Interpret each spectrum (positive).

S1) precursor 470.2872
73.0658 1 C4H9O+
101.0603 2 C5H9O2+
105.0705 3 C8H9+
115.0757 5 C6H11O2+
143.0704 2
395.2553 4 C24H36NaO3+ (loss of C2H5NO2)
397.2699 2
454.2923 3
468.3221 1
470.2876 100 precursor
Interpretation: Ion C26H41NNaO5+, likely [M+Na]+ of C26H41NO5; structure open. Class: Steroids and steroid derivatives. Retention 569 s.
Chance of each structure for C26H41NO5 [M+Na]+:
- CC(CCC(=O)NCC(=O)O)C1CCC2C3CCC4CC(=O)CCC4(C)C3CC(O)C12C (in silico), p=8%
- 7-oxo-glycolithocholate, CC(CCC(=O)NCC(=O)O)C1CCC2C3C(=O)CC4CC(O)CCC4(C)C3CCC12C, p=4%
- none of these, p=88%

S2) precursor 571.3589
111.0444 11 C6H7O2+
143.0706 9
209.1330 9 C16H17+
227.1437 11 C16H19O+
319.2421 22
337.2528 66
338.2568 17
412.2846 100 C26H38NO3+ (loss of C3H13NO6)
413.2875 31
485.2860 14 C24H41N2O8+ (loss of C5H10O)
Interpretation: Ion formula probably C29H51N2O9+. Retention 561 s.

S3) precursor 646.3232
84.0816 100 C5H10N+
140.0711 12 C7H10NO2+
158.0840 10
160.0760 9 C10H10NO+
255.1703 10 C13H23N2O3+
259.1443 9 C15H19N2O2+
283.1655 8 C14H23N2O4+
337.2525 8
452.2775 6 C23H38N3O6+ (loss of C12H6N2O)
542.3451 16
Interpretation: Ion C35H44N5O7+, likely [M+H]+ of C35H43N5O7; structure open. Retention 564 s.
Chance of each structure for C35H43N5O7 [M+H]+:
- apicidin F, COn1cc(CC2N=C(O)C(CCCCCC(=O)O)N=C(O)C3CCCCN3C(=O)C(Cc3ccccc3)N=C2O)c2ccccc21, p=14%
- none of these, p=86%

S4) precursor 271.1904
67.0553 23 C5H7+
71.0865 46 C5H11+
73.0658 27 C4H9O+ (loss of C11H18O3)
81.0708 95 C6H9+ (loss of C9H18O4)
95.0863 100 C7H11+ (loss of C8H16O4)
101.0604 40 C5H9O2+ (loss of C10H18O2)
137.1329 72 C10H17+ (loss of C5H10O4)
155.1431 37 C10H19O+ (loss of C5H8O3)
195.1382 50 C12H19O2+ (loss of C3H8O2)
255.1590 23 C14H23O4+ (loss of CH4)
Interpretation: Ion C15H27O4+, likely [M+H]+ of C15H26O4; structure open. Retention 565 s.

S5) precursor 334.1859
69.0709 37 C5H9+
73.0658 36 C4H9O+
101.0605 76 C5H9O2+
105.0706 31 C8H9+
115.0394 20 C5H7O3+
115.0758 100 C6H11O2+
143.0705 64
157.0861 44 C8H13O3+ (loss of C7H15NO4)
185.1176 99 C10H17O3+ (loss of C5H11NO4)
187.0968 31 C9H15O4+ (loss of C6H13NO3)
Interpretation: Ion C15H28NO7+, likely [M+NH4]+ of C15H24O7; structure open. Retention 561 s.

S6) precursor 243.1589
71.0865 100 C5H11+ (loss of C8H12O4)
72.0817 3
72.0898 6
73.0658 8 C4H9O+ (loss of C9H14O3)
101.0240 32 C4H5O3+ (loss of C9H18O)
119.0343 3
127.0757 4 C7H11O2+ (loss of C6H12O2)
173.0810 14 C8H13O4+ (loss of C5H10)
243.1590 36 precursor
Interpretation: Ion formula probably C13H23O4+. Retention 570 s.

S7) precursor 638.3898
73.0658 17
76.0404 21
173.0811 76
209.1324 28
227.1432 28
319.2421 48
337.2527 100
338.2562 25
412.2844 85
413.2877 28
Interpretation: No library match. Candidate ion formulas, none certain: C34H56NO10+ (91% of fragment height). Low-mass fragments fit 76.0404 C2H6NO2+, 73.0658 C4H9O+. Retention 558 s.

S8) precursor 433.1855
115.0758 65 C6H11O2+
133.1015 55 C10H13+
143.0707 56
157.1011 58 C12H13+
185.0965 49 C13H13O+
187.1122 98 C13H15O+
213.1276 100 C15H17O+
241.1221 70 C16H17O2+ (loss of C7H12O6)
265.1224 49 C18H17O2+ (loss of C5H12O6)
336.1601 66 C18H24O6+•
Interpretation: Ion C23H29O8+, likely [M+H]+ of C23H28O8; structure open. Retention 561 s.

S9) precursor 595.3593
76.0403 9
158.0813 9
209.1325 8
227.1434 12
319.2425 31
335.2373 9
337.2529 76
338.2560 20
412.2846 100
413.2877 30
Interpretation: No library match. Candidate ion formulas, none certain: C31H51N2O9+ (96% of fragment height). Low-mass fragments fit 76.0403 C2H6NO2+. Retention 561 s.

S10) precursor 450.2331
73.0658 33 C4H9O+
101.0604 55 C5H9O2+
115.0758 100 C6H11O2+
143.0707 89
159.1169 19 C12H15+
183.0655 48 C9H11O4+
187.1121 51 C13H15O+
201.0761 31 C9H13O5+
273.1329 40 C13H21O6+ (loss of C7H15NO4)
383.1489 20
Interpretation: Ion formula probably C20H36NO10+. Retention 564 s.

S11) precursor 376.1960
71.0501 20 C4H7O+
73.0658 19 C4H9O+
101.0604 35 C5H9O2+
105.0706 13 C8H9+
115.0757 20 C6H11O2+
129.0551 26 C6H9O3+
143.0706 28
143.1070 100 C8H15O2+
171.0655 21 C8H11O4+
171.1017 46 C9H15O3+
Interpretation: Ion formula probably C17H30NO8+. Retention 570 s.

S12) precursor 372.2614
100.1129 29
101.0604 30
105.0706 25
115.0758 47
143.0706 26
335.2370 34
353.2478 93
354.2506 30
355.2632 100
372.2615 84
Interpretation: The ion is C24H35O3+. Class: Steroids and steroid derivatives. The selected precursor is its M+1 isotope peak. Retention 566 s.

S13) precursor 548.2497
73.0656 18 C4H9O+
101.0603 38 C5H9O2+
105.0706 25 C8H9+
115.0758 22 C6H11O2+
143.0705 28
159.1169 19 C12H15+
196.0608 100 C9H10NO4+
214.0711 32 C9H12NO5+
281.0989 41 C21H13O+
337.2530 17 C24H33O+
Interpretation: Ion C28H38NO10+, likely [M+H]+ of C28H37NO10; structure open. This scan alone may not settle the call. Retention 562 s.

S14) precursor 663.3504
84.0816 100 C5H10N+
115.0758 9 C6H11O2+
140.0709 11 C7H10NO2+
158.0840 10
160.0758 9 C10H10NO+
231.1492 7 C14H19N2O+
255.1701 10
259.1442 14 C15H19N2O2+
283.1654 9 C14H23N2O4+
395.1928 6 C18H27N4O6+
Interpretation: Ion formula probably C35H47N6O7+. Retention 568 s.

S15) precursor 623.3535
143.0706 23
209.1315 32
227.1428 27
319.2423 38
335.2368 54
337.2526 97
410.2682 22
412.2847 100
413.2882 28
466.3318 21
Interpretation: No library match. No confident formula. Retention 560 s.

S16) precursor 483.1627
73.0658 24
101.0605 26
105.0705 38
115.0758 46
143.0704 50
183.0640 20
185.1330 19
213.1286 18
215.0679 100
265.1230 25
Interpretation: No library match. Candidate ion formulas, none certain: C24H28NaO9+ (84% of fragment height). Low-mass fragments fit 105.0705 C8H9+, 101.0605 C5H9O2+, 73.0658 C4H9O+. Retention 559 s.

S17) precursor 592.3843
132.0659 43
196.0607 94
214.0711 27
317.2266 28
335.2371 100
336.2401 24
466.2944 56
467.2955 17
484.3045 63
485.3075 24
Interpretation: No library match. No confident formula. Low-mass fragments fit 132.0659 C5H10NO3+. Retention 566 s.

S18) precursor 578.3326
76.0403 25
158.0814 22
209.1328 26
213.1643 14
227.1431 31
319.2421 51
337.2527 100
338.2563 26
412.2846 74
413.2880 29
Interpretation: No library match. Candidate ion formulas, none certain: C31H48NO9+ (93% of fragment height). Low-mass fragments fit 76.0403 C2H6NO2+. Retention 561 s.

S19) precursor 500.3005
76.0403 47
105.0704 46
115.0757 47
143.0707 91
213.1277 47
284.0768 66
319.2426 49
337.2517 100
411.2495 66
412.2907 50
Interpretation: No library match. Candidate ion formulas, none certain: C22H47NO9P+ (94% of fragment height). Low-mass fragments fit 105.0704 C8H9+, 76.0403 C2H6NO2+. Retention 560 s.

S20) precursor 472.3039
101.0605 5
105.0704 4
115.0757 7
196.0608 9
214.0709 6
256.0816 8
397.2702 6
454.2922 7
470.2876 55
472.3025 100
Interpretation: The ion is C26H43NNaO5+. Retention 569 s.

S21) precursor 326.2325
86.0972 100 C5H12N+
101.0605 7 C5H9O2+
115.0758 9 C6H11O2+
128.1075 52 C7H14NO+ (loss of C11H18O3)
132.1024 61 C6H14NO2+ (loss of C12H18O2)
149.1327 6 C11H17+ (loss of C7H15NO4)
151.1119 13 C10H15O+ (loss of C8H17NO3)
153.1275 36 C10H17O+ (loss of C8H15NO3)
156.1021 7 C8H14NO2+ (loss of C10H18O2)
280.2272 20 C17H30NO2+ (loss of CH2O2)
Interpretation: [M+H]+ of C18H31NO4; probably N-<9,10-dihydrojasmonoyl>-(S)-isoleucine, CCCCCC1C(=O)CCC1CC(=O)NC(C(=O)O)C(C)CC or a near isomer. Class: Carboxylic acids and derivatives. Retention 562 s.
Chance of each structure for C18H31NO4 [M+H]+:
- N-<9,10-dihydrojasmonoyl>-(S)-isoleucine, CCCCCC1C(=O)CCC1CC(=O)NC(C(=O)O)C(C)CC, p=71%
- none of these, p=29%

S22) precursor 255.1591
57.0710 8 C4H9+ (loss of C10H14O4)
107.0497 8 C7H7O+ (loss of C7H16O3)
109.1017 11 C8H13+ (loss of C6H10O4)
113.9641 7
115.0757 7 C6H11O2+ (loss of C8H12O2)
137.0965 7 C9H13O+ (loss of C5H10O3)
139.0757 12 C8H11O2+ (loss of C6H12O2)
151.1482 10 C11H19+ (loss of C3H4O4)
195.1383 100 C12H19O2+ (loss of C2H4O2)
196.1418 15
Interpretation: Ion C14H23O4+, likely [M+H]+ of C14H22O4; structure open. Retention 565 s.

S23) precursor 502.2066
101.0605 29 C5H9O2+
196.0608 81 C9H10NO4+
198.0766 32 C9H12NO4+
213.1277 51 C15H17O+
241.1227 38 C16H17O2+
284.0768 68 C12H14NO7+
440.2249 100
441.2296 30
468.2193 37
486.2303 49
Interpretation: Ion C26H32NO9+, likely [M+H]+ of C26H31NO9; structure open. This scan alone may not settle the call. Retention 569 s.

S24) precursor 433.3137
76.0403 53
135.1171 18 C10H15+
158.0814 27
215.1798 26 C16H23+
229.1590 18 C16H21O+
321.2578 48
339.2683 79
340.2717 24
414.3002 100
415.3035 38
Interpretation: Ion formula probably C23H45O7+. Possibly formed in the source. Retention 569 s.

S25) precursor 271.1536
71.0865 100 C5H11+
73.0658 28 C4H9O+ (loss of C10H14O4)
81.0708 26 C6H9+ (loss of C8H14O5)
95.0863 28 C7H11+ (loss of C7H12O5)
101.0241 24 C4H5O3+ (loss of C10H18O2)
101.0604 46 C5H9O2+ (loss of C9H14O3)
137.1329 19 C10H17+ (loss of C4H6O5)
141.0912 32 C8H13O2+ (loss of C6H10O3)
195.1385 18 C12H19O2+ (loss of C2H4O3)
271.1544 17 precursor
Interpretation: Ion formula probably C14H23O5+. Retention 570 s.

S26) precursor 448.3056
76.0403 55 C2H6NO2+
158.0813 38 C7H12NO3+
319.2424 28 C24H31+ (loss of C2H11NO5)
321.2576 28 C24H33+ (loss of C2H9NO5)
337.2527 97 C24H33O+ (loss of C2H9NO4)
339.2682 50 C24H35O+ (loss of C2H7NO4)
355.2630 30 C24H35O2+ (loss of C2H7NO3)
412.2845 100 C26H38NO3+ (loss of 2 H2O)
413.2879 31
414.2998 86
Interpretation: [M+H-H2O]+ of C26H43NO6; probably glycocholic acid, CC(CCC(=O)NCC(=O)O)C1CCC2C3C(O)CC4CC(O)CCC4(C)C3CC(O)C12C or a near isomer. Class: Steroids and steroid derivatives. Retention 570 s.
Chance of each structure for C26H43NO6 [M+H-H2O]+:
- glycocholic acid, CC(CCC(=O)NCC(=O)O)C1CCC2C3C(O)CC4CC(O)CCC4(C)C3CC(O)C12C, p=21%
- CC(CCC(=O)NCC(=O)O)C1CCC2C3(O)CCC4CC(O)CCC4(C)C3CC(O)C12C, p=4%
- glycohyocholic acid, CC(CCC(=O)NCC(=O)O)C1CCC2C3C(O)C(O)C4CC(O)CCC4(C)C3CCC12C, p=4%
- none of these, p=71%

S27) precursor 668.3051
313.1313 100
335.2374 54
337.2529 67
364.2124 67
372.1778 55
407.1687 66 C20H24N4NaO4+
435.2401 51
461.2166 76 C24H30N4NaO4+
507.2216 56
638.2946 96 C34H41N5NaO6+ (loss of CH2O)
Interpretation: Ion C35H43N5NaO7+, likely [M+Na]+ of C35H43N5O7; structure open. This ion alone may not settle the call. Retention 568 s.

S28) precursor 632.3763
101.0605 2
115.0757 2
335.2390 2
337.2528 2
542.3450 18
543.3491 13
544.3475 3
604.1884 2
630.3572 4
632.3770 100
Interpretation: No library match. No confident formula. Low-mass fragments fit 101.0605 C5H9O2+. Retention 571 s.

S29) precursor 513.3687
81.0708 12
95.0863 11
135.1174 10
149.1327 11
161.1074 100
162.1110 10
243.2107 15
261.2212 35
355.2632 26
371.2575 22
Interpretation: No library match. Candidate ion formulas, none certain: C31H49N2O4+ (89% of fragment height). Low-mass fragments fit 161.1074 C10H13N2+, 149.1327 C11H17+, 135.1174 C10H15+, 95.0863 C7H11+, 81.0708 C6H9+. Retention 558 s.

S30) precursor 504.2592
101.0604 39 C5H9O2+
115.0759 39 C6H11O2+
196.0607 74 C9H10NO4+
198.0766 100 C9H12NO4+
213.1278 40 C15H17O+
241.1222 42 C16H17O2+
336.1599 34 C18H24O6+•
337.2527 60 C24H33O+ (loss of C3H5NO7)
355.2631 33 C24H35O2+ (loss of C3H3NO6)
412.2849 39
Interpretation: Ion C27H38NO8+, likely [M+H]+ of C27H37NO8; structure open. Retention 560 s.

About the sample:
Source: Fusarium fujikuroi
Acquired on: Q Exactive
Material: culture extract
Medium: high-nitrogen ICI medium (60 mM NH4NO3)
Treatment: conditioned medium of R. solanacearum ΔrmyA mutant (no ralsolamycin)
Data set: Fusarium
